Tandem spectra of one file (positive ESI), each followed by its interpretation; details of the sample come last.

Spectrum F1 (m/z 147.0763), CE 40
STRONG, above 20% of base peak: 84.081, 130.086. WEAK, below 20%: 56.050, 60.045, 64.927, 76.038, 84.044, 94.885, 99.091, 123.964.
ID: The ion is C5H11N2O3+. The spectrum may be mixed. RT 176 s.

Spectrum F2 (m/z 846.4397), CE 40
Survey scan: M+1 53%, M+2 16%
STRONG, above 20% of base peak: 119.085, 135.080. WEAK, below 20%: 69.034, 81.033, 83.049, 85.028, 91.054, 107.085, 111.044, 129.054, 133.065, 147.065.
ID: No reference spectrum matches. No confident formula. Low-mass fragments fit 135.080 C9H11O+, 119.085 C9H11+, 107.085 C8H11+, 69.034 C4H5O+. RT 184 s.

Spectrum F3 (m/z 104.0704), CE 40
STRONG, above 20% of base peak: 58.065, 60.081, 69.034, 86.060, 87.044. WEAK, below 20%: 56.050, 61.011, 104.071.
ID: C4H10NO2+; most likely C4H9NO2 as [M+H]+. No structure assigned. Confidence 0.88. The spectrum may be mixed. RT 189 s.
Possible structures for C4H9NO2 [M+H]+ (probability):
gamma-Aminobutyric acid, NCCCC(=O)O 29%
3-Aminobutanoic acid, CC(N)CC(=O)O 4%
not listed 67%
Peak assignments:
58.065 = C3H8N+ (loss of CH2O2)
60.081 = C3H10N+ (loss of CO2)
69.034 = C4H5O+ (loss of H2O + NH3)
86.060 = C4H8NO+ (loss of H2O)
87.044 = C4H7O2+ (loss of NH3)
104.071 = C4H10NO2+ precursor

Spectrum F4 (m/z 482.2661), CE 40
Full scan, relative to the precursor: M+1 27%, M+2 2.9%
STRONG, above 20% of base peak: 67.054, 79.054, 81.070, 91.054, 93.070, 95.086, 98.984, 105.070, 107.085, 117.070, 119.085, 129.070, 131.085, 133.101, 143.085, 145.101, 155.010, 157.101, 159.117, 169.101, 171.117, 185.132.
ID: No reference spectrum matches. Ranked ion formulas (unconfirmed): C25H41NO6P+ 0.75. Under C25H41NO6P+: assigned ions: 185.132 C14H17+, 171.117 C13H15+, 169.101 C13H13+, 159.117 C12H15+, 157.101 C12H13+, 155.010 C3H8O5P+, 145.101 C11H13+, 143.085 C11H11+, 133.101 C10H13+, 131.085 C10H11+, 129.070 C10H9+, 119.085 C9H11+, 117.070 C9H9+, 107.085 C8H11+, 105.070 C8H9+, 98.984 H4O4P+, 95.086 C7H11+, 93.070 C7H9+, 91.054 C7H7+, 81.070 C6H9+, 79.054 C6H7+, 67.054 C5H7+. RT 191 s.

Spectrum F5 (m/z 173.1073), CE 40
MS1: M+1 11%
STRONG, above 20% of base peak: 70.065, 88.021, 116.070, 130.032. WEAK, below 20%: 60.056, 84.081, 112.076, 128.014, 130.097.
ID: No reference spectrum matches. No confident formula. RT 195 s.

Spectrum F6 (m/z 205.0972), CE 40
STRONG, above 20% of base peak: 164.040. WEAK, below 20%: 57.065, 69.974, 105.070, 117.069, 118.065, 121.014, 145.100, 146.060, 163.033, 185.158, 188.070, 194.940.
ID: Best ion formula, uncertain: C11H13N2O2+. This spectrum alone may not be enough to confirm it. Some main peaks are unassigned, so the spectrum may be mixed. The spectrum may be mixed. RT 197 s.

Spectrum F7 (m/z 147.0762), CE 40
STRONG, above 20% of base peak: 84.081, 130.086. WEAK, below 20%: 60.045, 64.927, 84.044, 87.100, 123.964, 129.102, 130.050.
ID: C5H11N2O3+; most likely C5H10N2O3 as [M+H]+. No structure assigned. The spectrum may be mixed. RT 199 s.

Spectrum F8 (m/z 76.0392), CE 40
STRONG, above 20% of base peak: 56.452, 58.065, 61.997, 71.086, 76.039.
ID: Best ion formula, uncertain: C2H6NO2+. Some main peaks are unassigned, so the spectrum may be mixed. RT 201 s.

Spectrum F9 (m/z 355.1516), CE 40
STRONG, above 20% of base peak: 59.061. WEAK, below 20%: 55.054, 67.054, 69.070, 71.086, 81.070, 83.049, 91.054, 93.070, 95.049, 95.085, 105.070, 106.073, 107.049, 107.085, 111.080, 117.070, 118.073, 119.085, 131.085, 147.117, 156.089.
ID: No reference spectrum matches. Ranked ion formulas (unconfirmed): C17H19N6O3+ 0.09. Low-mass fragments fit 147.117 C11H15+, 131.085 C10H11+, 119.085 C9H11+, 117.070 C9H9+, 111.080 C7H11O+, 107.085 C8H11+, 107.049 C7H7O+, 105.070 C8H9+, 95.085 C7H11+, 95.049 C6H7O+, 93.070 C7H9+, 91.054 C7H7+, 83.049 C5H7O+, 81.070 C6H9+, 71.086 C5H11+, 69.070 C5H9+, 67.054 C5H7+, 59.061 C2H7N2+, 55.054 C4H7+. The spectrum may be mixed. RT 205 s.

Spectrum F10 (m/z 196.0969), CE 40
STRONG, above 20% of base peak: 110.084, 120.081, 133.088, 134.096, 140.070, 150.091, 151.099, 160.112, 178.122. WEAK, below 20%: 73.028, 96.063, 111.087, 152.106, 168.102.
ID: C10H14NO3+; most likely C10H13NO3 as [M+H]+. No structure assigned. Confidence 0.85. The spectrum may be mixed. RT 205 s.
Peak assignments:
73.028 = C3H5O2+
120.081 = C8H10N+ (loss of C2H4O3)
133.088 = C9H11N+•
134.096 = C9H12N+ (loss of CH2O3)
140.070 = C7H10NO2+ (loss of C3H4O)
150.091 = C9H12NO+ (loss of CH2O2)
151.099 = C9H13NO+•
152.106 = C9H14NO+ (loss of CO2)
168.102 = C9H14NO2+ (loss of CO)

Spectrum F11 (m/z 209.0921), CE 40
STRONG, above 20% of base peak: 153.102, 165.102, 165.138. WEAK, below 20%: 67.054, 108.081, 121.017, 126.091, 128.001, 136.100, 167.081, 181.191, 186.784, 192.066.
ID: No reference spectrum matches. No confident formula. Low-mass fragments fit 167.081 C8H11N2O2+, 165.102 C9H13N2O+, 153.102 C8H13N2O+, 126.091 C7H12NO+, 108.081 C7H10N+, 67.054 C5H7+. The spectrum may be mixed. RT 207 s.

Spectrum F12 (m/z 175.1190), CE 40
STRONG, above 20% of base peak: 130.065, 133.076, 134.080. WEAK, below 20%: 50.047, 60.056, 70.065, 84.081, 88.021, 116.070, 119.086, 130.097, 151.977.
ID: Best ion formula, uncertain: C6H15N4O2+. Confidence 0.76. RT 211 s.
Possible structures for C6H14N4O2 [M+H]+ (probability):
Arginine, NC(N)=NCCCC(N)C(=O)O 29%
not listed 71%
Peak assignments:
70.065 = C4H8N+
84.081 = C5H10N+ (loss of CH5N3O2)
116.070 = C5H10NO2+ (loss of CH5N3)
130.097 = C5H12N3O+ (loss of CH3NO)

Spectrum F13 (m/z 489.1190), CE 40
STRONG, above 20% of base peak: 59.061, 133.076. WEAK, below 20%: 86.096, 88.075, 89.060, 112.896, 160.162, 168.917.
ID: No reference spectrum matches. Ranked ion formulas (unconfirmed): C15H25N2O16+ 0.23. Low-mass fragments fit 133.076 C8H9N2+, 89.060 C4H9O2+, 88.075 C4H10NO+, 86.096 C5H12N+, 59.061 C2H7N2+. RT 213 s.

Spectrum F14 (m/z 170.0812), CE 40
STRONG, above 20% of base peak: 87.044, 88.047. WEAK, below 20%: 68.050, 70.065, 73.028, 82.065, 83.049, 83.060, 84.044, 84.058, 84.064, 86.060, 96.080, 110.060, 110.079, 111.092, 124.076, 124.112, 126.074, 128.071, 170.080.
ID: Best ion formula, uncertain: C8H12NO3+. Confidence 0.79. The spectrum may be mixed. RT 215 s.
Peak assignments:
87.044 = C4H7O2+ (loss of C4H5NO)
170.080 = C8H12NO3+ precursor

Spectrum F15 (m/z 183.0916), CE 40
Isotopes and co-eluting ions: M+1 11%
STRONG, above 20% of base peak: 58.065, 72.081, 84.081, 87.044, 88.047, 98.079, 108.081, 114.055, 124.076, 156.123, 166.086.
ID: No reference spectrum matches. No confident formula. Low-mass fragments fit 58.065 C3H8N+. RT 215 s.

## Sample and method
Study organism: Homo sapiens
Mass spectrometer: Thermo Q Exactive Plus Orbitrap
Study design: Metabolomics of myeloid cells isolated from glioblastoma patients, comparing tumor-infiltrating cells with peripheral blood cells. The study examines the creatine pathway in tumor-associated myeloid cells.
Sample metadata: material: Brain; chromatography: HILIC; Water''s Xbridge amide (100 x 3mm, 3.5 um)
Dataset: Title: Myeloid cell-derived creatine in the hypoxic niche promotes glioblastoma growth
